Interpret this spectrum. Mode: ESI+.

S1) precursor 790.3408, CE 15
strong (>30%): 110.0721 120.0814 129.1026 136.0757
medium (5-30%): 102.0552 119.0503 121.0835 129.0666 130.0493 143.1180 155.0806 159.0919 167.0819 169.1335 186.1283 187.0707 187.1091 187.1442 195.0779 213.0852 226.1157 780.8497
By mass alone: 167.0819 C8H11N2O2+, 159.0919 C10H11N2+, 143.1180 C7H15N2O+, 136.0757 C8H10NO+, 130.0493 C5H8NO3+, 129.1026 C6H13N2O+, 120.0814 C8H10N+, 102.0552 C4H8NO2+. No formula scored well. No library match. The spectrum may be mixed. Retention 10.3 min.

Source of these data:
Instrument: Waters SYNAPT G2-S
